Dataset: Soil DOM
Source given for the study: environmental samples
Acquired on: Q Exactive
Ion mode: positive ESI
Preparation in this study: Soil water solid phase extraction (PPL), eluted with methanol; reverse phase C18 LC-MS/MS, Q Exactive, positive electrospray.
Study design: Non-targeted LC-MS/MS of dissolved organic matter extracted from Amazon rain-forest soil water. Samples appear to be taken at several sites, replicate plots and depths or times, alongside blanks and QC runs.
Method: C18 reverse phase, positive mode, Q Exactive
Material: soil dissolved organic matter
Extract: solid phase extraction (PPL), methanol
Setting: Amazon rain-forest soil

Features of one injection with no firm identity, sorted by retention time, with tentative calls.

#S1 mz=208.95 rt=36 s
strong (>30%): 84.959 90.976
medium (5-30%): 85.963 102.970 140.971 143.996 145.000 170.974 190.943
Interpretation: Likely inorganic or metal-containing ion. Estimated probability 0.80.

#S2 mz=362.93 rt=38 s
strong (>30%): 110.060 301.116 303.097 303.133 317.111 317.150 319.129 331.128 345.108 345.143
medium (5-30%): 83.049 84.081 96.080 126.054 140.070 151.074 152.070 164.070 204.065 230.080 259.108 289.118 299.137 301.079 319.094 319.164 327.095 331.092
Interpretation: Likely inorganic or metal-containing ion. This scan alone may not settle the call. Estimated probability 0.55.

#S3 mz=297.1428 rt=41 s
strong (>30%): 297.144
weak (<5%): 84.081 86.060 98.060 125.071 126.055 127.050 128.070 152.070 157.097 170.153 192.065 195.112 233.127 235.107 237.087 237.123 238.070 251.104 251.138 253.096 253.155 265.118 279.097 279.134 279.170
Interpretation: Fragments with one fitting formula: 170.153 C10H20NO+, 157.097 C7H13N2O2+, 152.070 C8H10NO2+, 128.070 C6H10NO2+, 127.050 C5H7N2O2+, 126.055 C6H8NO2+, 125.071 C6H9N2O+, 98.060 C5H8NO+, 86.060 C4H8NO+, 84.081 C5H10N+. Possible markers: 84.081 (lysine or pipecolate immonium).

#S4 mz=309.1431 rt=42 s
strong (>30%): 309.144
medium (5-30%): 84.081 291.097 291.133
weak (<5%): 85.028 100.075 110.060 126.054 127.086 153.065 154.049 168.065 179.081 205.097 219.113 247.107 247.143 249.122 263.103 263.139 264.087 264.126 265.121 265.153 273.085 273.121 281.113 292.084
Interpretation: Fragments with one fitting formula: 168.065 C8H10NO3+, 154.049 C7H8NO3+, 126.054 C6H8NO2+, 110.060 C6H8NO+, 100.075 C5H10NO+, 85.028 C4H5O2+, 84.081 C5H10N+. Possible markers: 84.081 (lysine or pipecolate immonium).

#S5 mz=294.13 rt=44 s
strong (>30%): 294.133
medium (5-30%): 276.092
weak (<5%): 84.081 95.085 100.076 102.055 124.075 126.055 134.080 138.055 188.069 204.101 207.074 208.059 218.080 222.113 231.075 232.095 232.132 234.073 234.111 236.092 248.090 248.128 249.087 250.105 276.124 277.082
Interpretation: Fragments with one fitting formula: 138.055 C7H8NO2+, 134.080 C5H12NO3+, 126.055 C6H8NO2+, 124.075 C7H10NO+, 102.055 C4H8NO2+, 100.076 C5H10NO+, 95.085 C7H11+, 84.081 C5H10N+. Possible markers: 84.081 (lysine or pipecolate immonium).

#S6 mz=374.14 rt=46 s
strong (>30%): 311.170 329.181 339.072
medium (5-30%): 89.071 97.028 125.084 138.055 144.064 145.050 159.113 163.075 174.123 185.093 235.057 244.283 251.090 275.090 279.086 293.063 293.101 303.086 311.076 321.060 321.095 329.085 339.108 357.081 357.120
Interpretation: Fragments with one fitting formula: 174.123 C7H16N3O2+, 159.113 C7H15N2O2+, 144.064 C6H10NO3+, 138.055 C7H8NO2+, 97.028 C5H5O2+, 89.071 C3H9N2O+.

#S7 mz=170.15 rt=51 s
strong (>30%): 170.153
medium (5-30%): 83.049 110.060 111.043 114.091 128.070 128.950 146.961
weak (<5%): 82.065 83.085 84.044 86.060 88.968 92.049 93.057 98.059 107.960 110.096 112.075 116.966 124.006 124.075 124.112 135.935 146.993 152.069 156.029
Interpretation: Fragments with one fitting formula: 110.096 C7H12N+.

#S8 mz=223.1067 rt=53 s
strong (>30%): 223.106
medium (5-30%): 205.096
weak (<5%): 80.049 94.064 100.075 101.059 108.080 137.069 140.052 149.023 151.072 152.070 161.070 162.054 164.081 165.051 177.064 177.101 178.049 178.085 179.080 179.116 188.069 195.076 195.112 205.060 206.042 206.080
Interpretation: Fragments with one fitting formula: 152.070 C8H10NO2+, 108.080 C7H10N+, 101.059 C5H9O2+, 94.064 C6H8N+, 80.049 C5H6N+.

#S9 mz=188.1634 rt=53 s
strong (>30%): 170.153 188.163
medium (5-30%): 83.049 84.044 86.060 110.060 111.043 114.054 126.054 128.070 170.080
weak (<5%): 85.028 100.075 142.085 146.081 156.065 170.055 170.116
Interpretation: Fragments with one fitting formula: 170.153 C10H20NO+, 86.060 C4H8NO+.

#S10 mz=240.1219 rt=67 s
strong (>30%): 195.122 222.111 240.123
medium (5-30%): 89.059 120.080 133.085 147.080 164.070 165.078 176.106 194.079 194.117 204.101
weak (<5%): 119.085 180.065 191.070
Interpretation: Fragments with one fitting formula: 133.085 C6H13O3+, 120.080 C8H10N+, 89.059 C4H9O2+. Possible markers: 89.059 (polyethylene glycol unit).

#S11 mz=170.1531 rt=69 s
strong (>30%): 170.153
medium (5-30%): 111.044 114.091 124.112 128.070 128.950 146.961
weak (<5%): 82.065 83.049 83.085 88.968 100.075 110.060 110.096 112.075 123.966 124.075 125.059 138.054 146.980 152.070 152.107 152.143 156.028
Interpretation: Fragments with one fitting formula: 152.143 C10H18N+, 124.112 C8H14N+, 114.091 C6H12NO+, 112.075 C6H10NO+, 110.096 C7H12N+, 83.085 C6H11+, 83.049 C5H7O+, 82.065 C5H8N+.

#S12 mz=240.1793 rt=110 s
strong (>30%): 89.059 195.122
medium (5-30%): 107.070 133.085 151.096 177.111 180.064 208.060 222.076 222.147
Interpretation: Fragments with one fitting formula: 107.070 C4H11O3+.

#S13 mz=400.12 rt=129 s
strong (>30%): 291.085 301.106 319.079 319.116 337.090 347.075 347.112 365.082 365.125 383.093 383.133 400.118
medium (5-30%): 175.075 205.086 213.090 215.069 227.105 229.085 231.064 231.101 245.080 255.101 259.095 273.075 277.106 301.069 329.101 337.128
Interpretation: Not annotated.

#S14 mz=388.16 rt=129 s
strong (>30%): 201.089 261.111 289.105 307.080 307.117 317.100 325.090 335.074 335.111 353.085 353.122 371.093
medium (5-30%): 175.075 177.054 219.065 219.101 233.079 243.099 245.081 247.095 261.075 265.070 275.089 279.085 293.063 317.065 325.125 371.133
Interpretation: Unknown.

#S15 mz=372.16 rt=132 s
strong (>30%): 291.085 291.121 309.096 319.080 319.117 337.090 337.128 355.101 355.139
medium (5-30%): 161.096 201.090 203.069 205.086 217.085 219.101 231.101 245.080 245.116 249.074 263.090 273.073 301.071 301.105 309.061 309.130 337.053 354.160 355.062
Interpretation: Likely calcium adduct ion: CaC17H31NO3Cl+. Estimated probability 0.62.

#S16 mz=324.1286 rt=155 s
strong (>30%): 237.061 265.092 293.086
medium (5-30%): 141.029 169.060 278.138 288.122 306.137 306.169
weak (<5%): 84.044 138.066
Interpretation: Fragments with one fitting formula: 169.060 C7H9N2O3+, 141.029 C5H5N2O3+.

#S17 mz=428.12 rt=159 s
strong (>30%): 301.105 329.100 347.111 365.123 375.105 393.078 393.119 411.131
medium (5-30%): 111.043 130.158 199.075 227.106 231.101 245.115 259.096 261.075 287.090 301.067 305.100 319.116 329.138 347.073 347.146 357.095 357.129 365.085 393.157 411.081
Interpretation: Fragments with one fitting formula: 130.158 C8H20N+, 111.043 C6H7O2+.

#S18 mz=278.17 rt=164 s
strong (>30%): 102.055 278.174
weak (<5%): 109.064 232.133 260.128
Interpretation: Fragments with one fitting formula: 102.055 C4H8NO2+.

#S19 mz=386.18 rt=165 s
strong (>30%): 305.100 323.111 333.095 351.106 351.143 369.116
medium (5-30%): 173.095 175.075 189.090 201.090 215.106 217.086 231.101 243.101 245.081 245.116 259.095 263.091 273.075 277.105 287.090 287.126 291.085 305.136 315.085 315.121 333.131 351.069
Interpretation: Unknown.
